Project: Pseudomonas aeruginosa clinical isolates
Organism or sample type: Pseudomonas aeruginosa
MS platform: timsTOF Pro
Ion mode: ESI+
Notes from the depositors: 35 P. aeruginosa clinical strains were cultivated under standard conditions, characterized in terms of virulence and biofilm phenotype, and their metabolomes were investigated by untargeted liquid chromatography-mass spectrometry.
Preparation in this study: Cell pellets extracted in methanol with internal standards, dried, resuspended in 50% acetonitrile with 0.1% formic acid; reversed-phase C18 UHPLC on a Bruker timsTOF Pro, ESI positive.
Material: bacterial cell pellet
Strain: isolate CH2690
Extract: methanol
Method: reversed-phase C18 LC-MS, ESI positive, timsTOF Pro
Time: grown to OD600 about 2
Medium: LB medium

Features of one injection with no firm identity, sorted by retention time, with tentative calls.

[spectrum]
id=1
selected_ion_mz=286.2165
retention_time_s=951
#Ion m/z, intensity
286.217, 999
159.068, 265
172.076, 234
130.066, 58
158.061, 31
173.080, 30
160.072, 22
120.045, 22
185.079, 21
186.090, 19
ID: Tentatively 2-Decyl-1H-quinolin-4-one, CCCCCCCCCCc1cc(=O)c2ccccc2[nH]1 or a related isomer (C19H27NO, [M+H]+). Estimated probability 0.60.
Peaks:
  120.045: C7H6NO+ (C12H22 lost)
  130.066: C9H8N+ (C10H20O lost)
  158.061: C10H8NO+ (C9H20 lost)
  159.068: C10H9NO+•
  172.076: C11H10NO+ (C8H18 lost)
  286.217: precursor
Ranked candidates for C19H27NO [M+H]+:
  0.60 2-Decyl-1H-quinolin-4-one, CCCCCCCCCCc1cc(=O)c2ccccc2[nH]1
  0.40 something else

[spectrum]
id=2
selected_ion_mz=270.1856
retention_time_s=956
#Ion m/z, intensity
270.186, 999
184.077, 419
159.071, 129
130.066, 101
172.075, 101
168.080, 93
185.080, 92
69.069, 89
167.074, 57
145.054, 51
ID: Small ions: 130.066 C9H8N+. Often a marker: 130.066 (indole methylene); isomers are possible. No formula scored well. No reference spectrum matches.

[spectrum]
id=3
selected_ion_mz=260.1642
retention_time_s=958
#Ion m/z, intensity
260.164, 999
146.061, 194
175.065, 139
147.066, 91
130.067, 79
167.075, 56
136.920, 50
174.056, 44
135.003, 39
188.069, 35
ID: Tentatively 2-heptyl-3-hydroxy-4(1H)-Quinolone, CCCCCCCc1nc2ccccc2c(O)c1O or a related isomer (C16H21NO2, [M+H]+).

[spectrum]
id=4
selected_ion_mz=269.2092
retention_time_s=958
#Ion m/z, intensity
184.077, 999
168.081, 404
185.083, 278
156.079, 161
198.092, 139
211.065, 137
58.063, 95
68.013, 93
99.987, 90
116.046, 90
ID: Small ions: 68.013 C3H2NO+. No formula scored well. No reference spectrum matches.

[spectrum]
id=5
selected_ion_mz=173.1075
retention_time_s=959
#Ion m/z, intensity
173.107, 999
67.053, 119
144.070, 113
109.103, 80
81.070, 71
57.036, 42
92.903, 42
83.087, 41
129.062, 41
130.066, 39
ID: Ion formula probably C11H13N2+.

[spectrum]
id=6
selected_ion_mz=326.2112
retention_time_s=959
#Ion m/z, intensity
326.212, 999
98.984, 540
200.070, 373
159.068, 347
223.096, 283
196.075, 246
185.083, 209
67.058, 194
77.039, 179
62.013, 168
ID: Composition C21H28NO2+; not identified further. This scan alone may not settle the call. Some main peaks are unassigned, so the spectrum may be mixed.

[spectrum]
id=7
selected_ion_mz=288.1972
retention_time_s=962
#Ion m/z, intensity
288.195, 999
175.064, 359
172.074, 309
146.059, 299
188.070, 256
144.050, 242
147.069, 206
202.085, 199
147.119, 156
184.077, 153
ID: No formula scored well. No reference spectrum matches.

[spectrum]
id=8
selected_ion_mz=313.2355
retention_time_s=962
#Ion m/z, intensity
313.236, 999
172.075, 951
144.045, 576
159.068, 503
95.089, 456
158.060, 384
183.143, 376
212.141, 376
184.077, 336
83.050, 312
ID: Small ions: 83.050 C5H7O+. No formula scored well. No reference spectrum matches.

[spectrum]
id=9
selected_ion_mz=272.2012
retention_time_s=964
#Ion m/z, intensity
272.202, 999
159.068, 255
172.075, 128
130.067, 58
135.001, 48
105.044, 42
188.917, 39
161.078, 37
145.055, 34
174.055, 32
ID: Tentatively 2-Nonylquinolin-4(1h)-One, CCCCCCCCCc1cc(=O)c2ccccc2[nH]1 or a related isomer (C18H25NO, [M+H]+).

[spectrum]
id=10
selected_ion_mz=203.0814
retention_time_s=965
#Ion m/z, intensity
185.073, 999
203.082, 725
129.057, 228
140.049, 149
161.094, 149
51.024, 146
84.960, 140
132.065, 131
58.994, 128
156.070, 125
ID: Composition C11H11N2O2+; not identified further.

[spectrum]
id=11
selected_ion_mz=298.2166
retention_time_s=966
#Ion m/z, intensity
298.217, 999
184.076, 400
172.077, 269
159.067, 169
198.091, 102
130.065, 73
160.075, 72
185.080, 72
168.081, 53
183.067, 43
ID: Small ions: 130.065 C9H8N+. Often a marker: 130.065 (indole methylene); isomers are possible. No formula scored well. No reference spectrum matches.

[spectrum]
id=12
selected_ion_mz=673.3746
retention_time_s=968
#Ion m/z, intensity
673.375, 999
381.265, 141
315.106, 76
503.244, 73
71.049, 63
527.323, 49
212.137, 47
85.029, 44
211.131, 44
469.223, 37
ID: Ion formula probably C32H58NaO13+. This scan alone may not settle the call.

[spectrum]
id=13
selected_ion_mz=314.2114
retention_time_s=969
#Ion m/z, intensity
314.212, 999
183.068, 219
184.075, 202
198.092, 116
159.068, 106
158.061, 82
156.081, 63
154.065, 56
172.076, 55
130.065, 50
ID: Tentative formulas, best first: C20H28NO2+, score 0.85. The first would be C20H27NO2 as [M+H]+. Under C20H28NO2+: fragment formulas: 198.092 C13H12NO+, 184.075 C12H10NO+, 172.076 C11H10NO+, 158.061 C10H8NO+, 156.081 C11H10N+, 154.065 C11H8N+, 130.065 C9H8N+. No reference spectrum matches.

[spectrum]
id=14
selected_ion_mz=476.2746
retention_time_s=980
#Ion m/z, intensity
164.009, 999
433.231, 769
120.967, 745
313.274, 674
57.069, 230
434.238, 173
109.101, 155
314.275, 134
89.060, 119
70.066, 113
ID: Ion C21H44NNaO7P+, likely [M+Na]+ of C21H44NO7P; structure open. Class: Glycerophospholipids. Estimated probability 0.93.
Peaks:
  70.066: C4H8N+
  89.060: C4H9O2+
  109.101: C8H13+
  164.009: C2H8NNaO4P+
  313.274: C19H37O3+ (C2H7NNaO4P lost)
  433.231: C19H39NaO7P+ (C2H5N lost)

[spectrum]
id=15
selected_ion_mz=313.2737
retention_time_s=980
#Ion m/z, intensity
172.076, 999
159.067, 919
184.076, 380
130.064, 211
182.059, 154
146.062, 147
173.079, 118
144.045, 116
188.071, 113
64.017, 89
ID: No formula scored well. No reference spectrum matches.

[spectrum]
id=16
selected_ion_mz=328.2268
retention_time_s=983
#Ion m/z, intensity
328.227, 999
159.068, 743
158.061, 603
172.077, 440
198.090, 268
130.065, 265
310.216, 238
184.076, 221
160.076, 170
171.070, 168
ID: Ion C21H30NO2+, likely [M+H]+ of C21H29NO2; structure open. Estimated probability 0.74.
Peaks:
  130.065: C9H8N+ (C12H22O2 lost)
  158.061: C10H8NO+ (C11H22O lost)
  159.068: C10H9NO+•
  160.076: C10H10NO+ (C11H20O lost)
  172.077: C11H10NO+ (C10H20O lost)
  184.076: C12H10NO+ (C9H20O lost)
  310.216: C21H28NO+ (H2O lost)
  328.227: precursor
Ranked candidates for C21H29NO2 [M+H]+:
  0.06 CCCCCCCCCCC=Cc1cc(=O)c2ccccc2n1O (in silico)
  0.05 1-hydroxy-3-methyl-2-[(E)-undec-2-enyl]quinolin-4-one, CCCCCCCCC=CCc1c(C)c(=O)c2ccccc2n1O
  0.89 something else

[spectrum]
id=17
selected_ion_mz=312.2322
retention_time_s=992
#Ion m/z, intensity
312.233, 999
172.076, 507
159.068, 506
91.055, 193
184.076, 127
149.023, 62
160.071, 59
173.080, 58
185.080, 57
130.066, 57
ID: Ion C21H30NO+, likely [M+H]+ of C21H29NO; structure open. Estimated probability 0.84.
Peaks:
  91.055: C7H7+
  130.066: C9H8N+ (C12H22O lost)
  159.068: C10H9NO+•
  172.076: C11H10NO+ (C10H20 lost)
  184.076: C12H10NO+ (C9H20 lost)
  312.233: precursor
Ranked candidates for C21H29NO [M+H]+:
  0.14 2-(3'-(2'-hexylcyclopropyl)propyl)-4-hydroxyquinoline, CCCCCCC1CC1CCCc1cc(=O)c2ccccc2[nH]1
  0.08 CCCCCCCCC=CCCc1cc(=O)c2ccccc2[nH]1 (in silico)
  0.78 something else

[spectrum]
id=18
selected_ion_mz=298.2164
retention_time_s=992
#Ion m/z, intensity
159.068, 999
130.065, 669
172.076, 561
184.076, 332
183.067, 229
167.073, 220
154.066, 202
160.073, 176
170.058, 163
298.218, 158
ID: Tentative formulas, best first: C20H28NO+, score 0.89. The first would be C20H27NO as [M+H]+. Under C20H28NO+: peaks explained: 184.076 C12H10NO+, 172.076 C11H10NO+, 154.066 C11H8N+, 130.065 C9H8N+. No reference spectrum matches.

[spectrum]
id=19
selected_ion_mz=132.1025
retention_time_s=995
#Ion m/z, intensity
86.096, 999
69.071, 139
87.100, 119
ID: Tentatively Isoleucine, CCC(C)C(N)C(=O)O or a related isomer (C6H13NO2, [M+H]+). Estimated probability 0.56.
Peaks:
  69.071: C5H9+ (CH5NO2 lost)
  86.096: C5H12N+ (CH2O2 lost)
Ranked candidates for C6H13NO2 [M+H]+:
  0.56 Isoleucine, CCC(C)C(N)C(=O)O
  0.44 something else

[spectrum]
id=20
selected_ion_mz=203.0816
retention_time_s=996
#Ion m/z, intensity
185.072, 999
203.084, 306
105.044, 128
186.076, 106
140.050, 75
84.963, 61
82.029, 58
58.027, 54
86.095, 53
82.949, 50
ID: Composition C11H11N2O2+; not identified further. This scan alone may not settle the call.

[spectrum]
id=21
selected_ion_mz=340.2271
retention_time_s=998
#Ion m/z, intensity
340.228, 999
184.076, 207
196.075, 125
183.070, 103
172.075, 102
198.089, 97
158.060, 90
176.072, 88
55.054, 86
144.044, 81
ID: Small ions: 55.054 C4H7+. No formula scored well. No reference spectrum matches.

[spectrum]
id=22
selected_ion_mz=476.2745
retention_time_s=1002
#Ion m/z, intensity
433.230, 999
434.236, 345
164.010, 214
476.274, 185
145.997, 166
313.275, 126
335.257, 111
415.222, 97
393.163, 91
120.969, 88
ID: Composition C21H44NNaO7P+; not identified further. This scan alone may not settle the call.

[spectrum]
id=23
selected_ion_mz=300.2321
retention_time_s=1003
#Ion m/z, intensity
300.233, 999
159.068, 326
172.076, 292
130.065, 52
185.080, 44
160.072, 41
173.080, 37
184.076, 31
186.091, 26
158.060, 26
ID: Tentatively 2-Undecyl-4(1H)-quinolinone, CCCCCCCCCCCc1cc(=O)c2ccccc2[nH]1 or a related isomer (C20H29NO, [M+H]+). Estimated probability 0.58.
Peaks:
  130.065: C9H8N+ (C11H22O lost)
  158.060: C10H8NO+ (C10H22 lost)
  159.068: C10H9NO+•
  172.076: C11H10NO+ (C9H20 lost)
  186.091: C12H12NO+ (C8H18 lost)
  300.233: precursor
Ranked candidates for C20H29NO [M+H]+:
  0.58 2-Undecyl-4(1H)-quinolinone, CCCCCCCCCCCc1cc(=O)c2ccccc2[nH]1
  0.42 something else

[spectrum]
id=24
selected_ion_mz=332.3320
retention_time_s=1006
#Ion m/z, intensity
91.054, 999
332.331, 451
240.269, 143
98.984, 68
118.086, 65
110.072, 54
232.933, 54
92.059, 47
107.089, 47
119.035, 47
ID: [M]+ of C23H42N; probably Benzyl-dimethyl-tetradecylammonium, CCCCCCCCCCCCCC[N+](C)(C)Cc1ccccc1 or a near isomer. Class: Benzene and substituted derivatives. This scan alone may not settle the call. Estimated probability 0.87.
Peaks:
  91.054: C7H7+
  240.269: C16H34N+ (C7H8 lost)
  332.331: precursor
Ranked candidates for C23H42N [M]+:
  0.87 Benzyl-dimethyl-tetradecylammonium, CCCCCCCCCCCCCC[N+](C)(C)Cc1ccccc1
  0.13 something else

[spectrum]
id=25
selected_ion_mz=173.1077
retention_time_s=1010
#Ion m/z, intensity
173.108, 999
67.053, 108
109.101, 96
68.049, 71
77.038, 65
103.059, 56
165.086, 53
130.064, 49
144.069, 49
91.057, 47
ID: Composition C11H13N2+; not identified further.

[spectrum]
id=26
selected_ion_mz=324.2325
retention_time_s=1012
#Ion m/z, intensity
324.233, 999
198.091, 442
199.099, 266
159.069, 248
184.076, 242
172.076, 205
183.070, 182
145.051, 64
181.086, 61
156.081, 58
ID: Tentative formulas, best first: C22H30NO+, score 0.91. The first would be C22H29NO as [M+H]+. Under C22H30NO+: fragments: 198.091 C13H12NO+, 184.076 C12H10NO+, 172.076 C11H10NO+, 156.081 C11H10N+. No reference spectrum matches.

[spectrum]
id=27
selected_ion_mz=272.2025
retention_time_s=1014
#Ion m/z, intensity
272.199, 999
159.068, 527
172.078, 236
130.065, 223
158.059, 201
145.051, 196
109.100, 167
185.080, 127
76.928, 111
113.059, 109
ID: Small ions: 130.065 C9H8N+. Often a marker: 130.065 (indole methylene); isomers are possible. No formula scored well. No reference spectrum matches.

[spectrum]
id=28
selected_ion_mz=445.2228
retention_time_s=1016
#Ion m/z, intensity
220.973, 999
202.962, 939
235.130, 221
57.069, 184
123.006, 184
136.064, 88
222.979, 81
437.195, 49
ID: Likely Docusate, CCCCC(CC)COC(=O)CC(C(=O)OCC(CC)CCCC)S(=O)(=O)O (C20H38O7S, [M+Na]+). Class: Fatty Acyls. Estimated probability 0.88.
Peaks:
  57.069: C4H9+
  123.006: C4H4NaO3+
  202.962: C4H4NaO6S+
  220.973: C4H6NaO7S+
Ranked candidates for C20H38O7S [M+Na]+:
  0.88 Docusate, CCCCC(CC)COC(=O)CC(C(=O)OCC(CC)CCCC)S(=O)(=O)O
  0.12 something else

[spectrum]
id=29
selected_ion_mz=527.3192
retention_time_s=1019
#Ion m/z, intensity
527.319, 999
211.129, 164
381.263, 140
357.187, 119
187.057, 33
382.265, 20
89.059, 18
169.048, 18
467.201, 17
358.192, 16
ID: Ion formula probably C26H48NaO9+. This scan alone may not settle the call. Estimated probability 0.83.
Peaks:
  89.059: C4H9O2+
  169.048: C6H10NaO4+
  187.057: C6H12NaO5+
  357.187: C16H30NaO7+ (C10H18O2 lost)
  527.319: precursor

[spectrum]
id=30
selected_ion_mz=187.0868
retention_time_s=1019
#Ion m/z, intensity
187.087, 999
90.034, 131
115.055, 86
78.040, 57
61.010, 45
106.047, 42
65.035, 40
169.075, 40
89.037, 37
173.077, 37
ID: Ion C11H11N2O+, likely [M+H]+ of C11H10N2O; structure open.

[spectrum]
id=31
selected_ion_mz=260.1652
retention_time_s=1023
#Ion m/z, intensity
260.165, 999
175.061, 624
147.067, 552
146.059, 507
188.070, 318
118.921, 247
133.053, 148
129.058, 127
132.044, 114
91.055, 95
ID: Composition C16H22NO2+; not identified further. This scan alone may not settle the call. Estimated probability 0.98.
Peaks:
  91.055: C7H7+ (C9H15NO2 lost)
  129.058: C9H7N+•
  132.044: C8H6NO+ (C8H16O lost)
  133.053: C8H7NO+•
  146.059: C9H8NO+ (C7H14O lost)
  147.067: C9H9NO+•
  188.070: C11H10NO2+ (C5H12 lost)
  260.165: precursor

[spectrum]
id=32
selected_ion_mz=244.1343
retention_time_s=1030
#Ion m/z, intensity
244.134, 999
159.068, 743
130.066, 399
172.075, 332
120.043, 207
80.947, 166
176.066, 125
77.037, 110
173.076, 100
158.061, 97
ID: Ion C15H18NO2+, likely [M+H]+ of C15H17NO2; structure open. This scan alone may not settle the call. Estimated probability 0.82.
Peaks:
  130.066: C9H8N+ (C6H10O2 lost)
  158.061: C10H8NO+ (C5H10O lost)
  159.068: C10H9NO+•
  172.075: C11H10NO+ (C4H8O lost)
  244.134: precursor

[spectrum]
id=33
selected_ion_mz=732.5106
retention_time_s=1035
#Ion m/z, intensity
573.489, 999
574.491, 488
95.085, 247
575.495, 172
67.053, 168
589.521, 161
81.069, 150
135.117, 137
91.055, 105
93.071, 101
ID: Small ions: 135.117 C10H15+, 95.085 C7H11+, 81.069 C6H9+. No formula scored well. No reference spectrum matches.

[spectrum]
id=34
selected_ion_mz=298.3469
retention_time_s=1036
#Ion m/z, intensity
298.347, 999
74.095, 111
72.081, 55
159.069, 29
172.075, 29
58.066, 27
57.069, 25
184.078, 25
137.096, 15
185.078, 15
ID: Composition C20H44N+; not identified further.
